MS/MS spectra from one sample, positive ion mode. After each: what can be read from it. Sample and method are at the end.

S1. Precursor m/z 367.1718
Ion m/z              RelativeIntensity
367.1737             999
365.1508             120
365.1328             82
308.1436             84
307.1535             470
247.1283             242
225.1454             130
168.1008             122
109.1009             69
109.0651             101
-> Small ions: 109.1009 C8H13+. Observed at 184 s.

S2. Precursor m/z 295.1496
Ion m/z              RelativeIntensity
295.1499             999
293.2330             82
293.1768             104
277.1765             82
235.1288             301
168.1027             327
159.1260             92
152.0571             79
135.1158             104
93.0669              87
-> Tentative composition C14H24NaO5+. A better scan would help confirm this. Observed at 185 s.

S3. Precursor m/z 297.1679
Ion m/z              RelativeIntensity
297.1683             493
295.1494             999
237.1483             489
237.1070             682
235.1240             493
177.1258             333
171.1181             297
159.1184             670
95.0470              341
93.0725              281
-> Tentative composition C16H25O5+. A better scan would help confirm this. Observed at 187 s.

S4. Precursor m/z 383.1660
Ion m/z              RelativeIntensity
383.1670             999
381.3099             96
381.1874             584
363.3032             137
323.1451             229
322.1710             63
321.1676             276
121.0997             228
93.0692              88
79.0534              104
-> Ion C17H28NaO8+, likely [M+Na]+ of C17H28O8; structure open. Observed at 189 s.

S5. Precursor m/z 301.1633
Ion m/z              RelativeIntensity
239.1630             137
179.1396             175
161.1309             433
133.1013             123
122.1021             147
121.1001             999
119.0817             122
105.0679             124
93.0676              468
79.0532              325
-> Ion C15H25O6+, likely [M+H]+ of C15H24O6; structure open. A better scan would help confirm this. Observed at 190 s.
Fragment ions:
  79.0532 C6H7+
  121.1001 C9H13+
  161.1309 C12H17+
  239.1630 C14H23O3+

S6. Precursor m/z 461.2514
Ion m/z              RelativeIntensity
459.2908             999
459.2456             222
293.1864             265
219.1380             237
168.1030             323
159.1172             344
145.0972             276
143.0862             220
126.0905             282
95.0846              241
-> Small ions: 95.0846 C7H11+. Observed at 190 s.

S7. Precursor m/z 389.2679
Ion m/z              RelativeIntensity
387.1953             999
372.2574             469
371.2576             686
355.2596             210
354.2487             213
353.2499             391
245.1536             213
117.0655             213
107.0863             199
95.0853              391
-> Tentative composition C24H37O4+. Some main peaks are unassigned, so the spectrum may be mixed. Observed at 190 s.

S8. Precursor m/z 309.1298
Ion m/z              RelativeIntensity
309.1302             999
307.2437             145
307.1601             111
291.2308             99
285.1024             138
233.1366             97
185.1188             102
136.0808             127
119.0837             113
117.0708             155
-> Tentative composition C14H22NaO6+. A better scan would help confirm this. Observed at 191 s.

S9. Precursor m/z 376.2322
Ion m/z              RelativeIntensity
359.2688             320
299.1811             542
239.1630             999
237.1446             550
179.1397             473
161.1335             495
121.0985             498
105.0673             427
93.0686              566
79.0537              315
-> Ion formula C18H34NO7+; adduct and structure open. A better scan would help confirm this. Some main peaks are unassigned, so the spectrum may be mixed. Observed at 192 s.

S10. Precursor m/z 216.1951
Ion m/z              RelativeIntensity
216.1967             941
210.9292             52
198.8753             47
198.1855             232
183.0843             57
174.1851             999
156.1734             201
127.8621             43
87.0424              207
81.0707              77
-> Tentative formulas, best first: C12H26NO2+ 0.91. If right, neutral C12H25NO2, [M+H]+. If C12H26NO2+: fragment formulas: 174.1851 C10H24NO+, 156.1734 C10H22N+, 87.0424 C4H7O2+. Precursor loses C2H4O2 to 156.1734. Observed at 192 s.

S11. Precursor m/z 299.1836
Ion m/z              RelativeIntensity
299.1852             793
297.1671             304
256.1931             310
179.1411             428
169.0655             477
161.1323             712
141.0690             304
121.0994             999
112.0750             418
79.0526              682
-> Small ions: 161.1323 C12H17+, 141.0690 C11H9+. Observed at 192 s.

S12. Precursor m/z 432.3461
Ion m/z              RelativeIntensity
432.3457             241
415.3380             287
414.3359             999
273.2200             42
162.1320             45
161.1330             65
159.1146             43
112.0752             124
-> Tentatively CC1CNC2C(C)C3C(CC4C5CCC6CC(O)CCC6(C)C5CCC43C)OC2(O)C1 or a related isomer (C27H45NO3, [M+H]+). Likely class: Steroids and steroid derivatives. Observed at 194 s.
Candidates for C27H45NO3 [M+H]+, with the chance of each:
  CC1CNC2C(C)C3C(CC4C5CCC6CC(O)CCC6(C)C5CCC43C)OC2(O)C1: 0.35
  CC1CNC2(CC1O)OC1CC3C4CCC5CC(O)CCC5(C)C4CCC3(C)C1C2C: 0.06
  Peimine, CC1CCC2N(C1)CC1C3CC4C(CC(O)C5CC(O)CCC54C)C3CCC1C2(C)O: 0.03
  not listed: 0.56
Fragment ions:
  112.0752 C6H10NO+
  159.1146 C12H15+
  273.2200 C19H29O+
  414.3359 C27H44NO2+
  432.3457 C27H46NO3+ precursor

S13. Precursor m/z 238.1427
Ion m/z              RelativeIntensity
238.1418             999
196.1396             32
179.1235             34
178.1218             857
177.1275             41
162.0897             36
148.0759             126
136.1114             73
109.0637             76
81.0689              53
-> Ion C13H20NO3+, likely [M+H]+ of C13H19NO3; structure open. Observed at 196 s.
Fragment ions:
  81.0689 C6H9+
  109.0637 C7H9O+
  136.1114 C9H14N+
  162.0897 C10H12NO+
  178.1218 C11H16NO+
  238.1418 C13H20NO3+ precursor

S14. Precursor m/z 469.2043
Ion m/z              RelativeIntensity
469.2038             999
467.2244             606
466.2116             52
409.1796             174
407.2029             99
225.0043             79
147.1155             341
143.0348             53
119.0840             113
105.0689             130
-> Ion C21H34NaO10+, likely [M+Na]+ of C21H34O10; structure open. This ion alone may not settle the call. Observed at 196 s.
Fragment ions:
  105.0689 C8H9+
  119.0840 C9H11+
  147.1155 C11H15+
  407.2029 C20H32NaO7+
  409.1796 C19H30NaO8+
  469.2038 C21H34NaO10+ precursor

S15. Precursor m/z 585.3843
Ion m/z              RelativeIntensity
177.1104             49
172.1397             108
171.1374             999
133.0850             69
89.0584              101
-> [M+H]+ of C28H56O12; best candidate, uncertain: CCCCCCCC(=O)OCCOCCOCCOCCOCCOCCOCCOCCOCCOCCO. Observed at 202 s.
Candidates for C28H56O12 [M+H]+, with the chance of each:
  CCCCCCCC(=O)OCCOCCOCCOCCOCCOCCOCCOCCOCCOCCO: 0.55
  CCCCC(CC)C(=O)OCCOCCOCCOCCOCCOCCOCCOCCOCCOCCO: 0.11
  not listed: 0.34
Fragment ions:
  89.0584 C4H9O2+
  133.0850 C6H13O3+
  171.1374 C10H19O2+
  177.1104 C8H17O4+

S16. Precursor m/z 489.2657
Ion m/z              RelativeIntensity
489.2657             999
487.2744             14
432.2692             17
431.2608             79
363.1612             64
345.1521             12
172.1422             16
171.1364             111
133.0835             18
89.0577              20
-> Tentative composition C22H42NaO10+. Observed at 203 s.
Fragment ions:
  171.1364 C10H19O2+
  489.2657 C22H42NaO10+ precursor

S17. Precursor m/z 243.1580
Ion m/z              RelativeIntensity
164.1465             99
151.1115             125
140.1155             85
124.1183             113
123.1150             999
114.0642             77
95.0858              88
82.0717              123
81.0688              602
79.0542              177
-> Ion C13H23O4+, likely [M+H]+ of C13H22O4; structure open. A better scan would help confirm this. Observed at 204 s.
Fragment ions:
  79.0542 C6H7+
  81.0688 C6H9+
  95.0858 C7H11+
  123.1150 C9H15+
  151.1115 C10H15O+

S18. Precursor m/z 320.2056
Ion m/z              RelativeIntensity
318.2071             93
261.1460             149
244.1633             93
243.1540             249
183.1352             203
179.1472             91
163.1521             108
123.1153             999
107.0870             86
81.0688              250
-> Tentative composition C15H30NO6+. A better scan would help confirm this. Observed at 207 s.
Fragment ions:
  81.0688 C6H9+
  123.1153 C9H15+

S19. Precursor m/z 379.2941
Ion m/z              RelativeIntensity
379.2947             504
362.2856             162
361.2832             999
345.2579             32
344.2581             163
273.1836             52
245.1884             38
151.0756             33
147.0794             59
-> Ion C22H39N2O3+, likely [M+H]+ of C22H38N2O3; structure open. Observed at 207 s.
Fragment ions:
  147.0794 C10H11O+
  361.2832 C22H37N2O2+
  379.2947 C22H39N2O3+ precursor

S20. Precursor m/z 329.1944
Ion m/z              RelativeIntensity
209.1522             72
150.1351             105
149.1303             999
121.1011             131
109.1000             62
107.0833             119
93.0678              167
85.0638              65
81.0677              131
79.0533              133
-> Ion C17H29O6+, likely [M+H]+ of C17H28O6; structure open. Likely class: Carboxylic acids and derivatives. Observed at 209 s.
Fragment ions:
  79.0533 C6H7+
  85.0638 C5H9O+
  109.1000 C8H13+
  121.1011 C9H13+
  149.1303 C11H17+
  209.1522 C13H21O2+

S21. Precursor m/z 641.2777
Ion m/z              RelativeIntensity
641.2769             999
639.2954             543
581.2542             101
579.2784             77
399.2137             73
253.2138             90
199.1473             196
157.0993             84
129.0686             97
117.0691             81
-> Precursor loses C2H4O2 to 581.2542. Small ions: 157.0993 C12H13+, 129.0686 C10H9+, 117.0691 C9H9+. Observed at 210 s.

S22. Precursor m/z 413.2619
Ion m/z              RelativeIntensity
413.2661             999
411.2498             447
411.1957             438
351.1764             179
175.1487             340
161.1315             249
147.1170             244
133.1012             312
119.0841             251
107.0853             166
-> Small ions: 161.1315 C12H17+, 133.1012 C10H13+, 119.0841 C9H11+, 107.0853 C8H11+. Observed at 216 s.

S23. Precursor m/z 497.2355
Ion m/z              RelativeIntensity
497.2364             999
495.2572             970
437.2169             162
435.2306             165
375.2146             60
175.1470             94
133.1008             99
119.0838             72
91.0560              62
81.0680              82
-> Small ions: 133.1008 C10H13+. Observed at 216 s.

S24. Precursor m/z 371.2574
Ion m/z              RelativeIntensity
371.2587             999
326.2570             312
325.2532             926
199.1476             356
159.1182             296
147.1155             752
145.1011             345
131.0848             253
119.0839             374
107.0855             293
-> Small ions: 147.1155 C11H15+, 145.1011 C11H13+, 131.0848 C10H11+, 119.0839 C9H11+, 107.0855 C8H11+. Observed at 217 s.

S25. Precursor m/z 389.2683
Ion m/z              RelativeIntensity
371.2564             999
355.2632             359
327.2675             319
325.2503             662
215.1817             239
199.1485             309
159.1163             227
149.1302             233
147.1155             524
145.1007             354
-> Tentative composition C24H37O4+. Observed at 219 s.
Candidates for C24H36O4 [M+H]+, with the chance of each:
  3,12-Diketocholanic acid, CC(CCC(=O)O)C1CCC2C3CCC4CC(=O)CCC4(C)C3CC(=O)C12C: 0.17
  not listed: 0.83
Fragment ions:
  145.1007 C11H13+
  147.1155 C11H15+
  159.1163 C12H15+
  325.2503 C23H33O+
  327.2675 C23H35O+
  371.2564 C24H35O3+

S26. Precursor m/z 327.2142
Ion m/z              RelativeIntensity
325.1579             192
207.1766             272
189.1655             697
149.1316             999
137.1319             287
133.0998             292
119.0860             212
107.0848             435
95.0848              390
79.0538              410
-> Ion C18H31O5+, likely [M+H]+ of C18H30O5; structure open. A better scan would help confirm this. Observed at 221 s.
Fragment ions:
  79.0538 C6H7+
  95.0848 C7H11+
  107.0848 C8H11+
  133.0998 C10H13+
  137.1319 C10H17+
  149.1316 C11H17+

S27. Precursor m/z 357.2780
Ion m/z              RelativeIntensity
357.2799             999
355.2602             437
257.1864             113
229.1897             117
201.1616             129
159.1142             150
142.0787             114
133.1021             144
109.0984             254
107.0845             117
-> Small ions: 107.0845 C8H11+. Observed at 222 s.

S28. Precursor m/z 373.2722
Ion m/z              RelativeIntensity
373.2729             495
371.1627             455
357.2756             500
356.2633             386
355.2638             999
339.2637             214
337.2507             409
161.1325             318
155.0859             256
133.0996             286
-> Tentative composition C24H37O3+. A better scan would help confirm this. Observed at 222 s.

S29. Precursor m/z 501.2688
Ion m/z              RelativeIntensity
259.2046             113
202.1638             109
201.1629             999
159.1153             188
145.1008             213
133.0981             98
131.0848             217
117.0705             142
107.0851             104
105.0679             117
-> Ion C25H41O10+, likely [M+H]+ of C25H40O10; structure open. Observed at 224 s.
Fragment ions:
  107.0851 C8H11+
  131.0848 C10H11+
  145.1008 C11H13+
  159.1153 C12H15+
  201.1629 C15H21+
  259.2046 C18H27O+

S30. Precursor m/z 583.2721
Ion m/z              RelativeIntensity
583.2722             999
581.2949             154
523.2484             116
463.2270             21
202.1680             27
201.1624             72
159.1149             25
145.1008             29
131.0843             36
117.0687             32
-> Tentative composition C27H44NaO12+. A better scan would help confirm this. Observed at 225 s.
Fragment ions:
  117.0687 C9H9+
  131.0843 C10H11+
  145.1008 C11H13+
  159.1149 C12H15+
  201.1624 C15H21+
  523.2484 C25H40NaO10+
  583.2722 C27H44NaO12+ precursor

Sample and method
Organism: Homo sapiens
Instrument: maXis
Study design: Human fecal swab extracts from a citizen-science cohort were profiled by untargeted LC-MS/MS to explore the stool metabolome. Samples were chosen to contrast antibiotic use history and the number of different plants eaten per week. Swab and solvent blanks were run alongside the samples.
Material: feces (swab extract)
Extract: 90% ethanol
Study: AMG 500 09202016
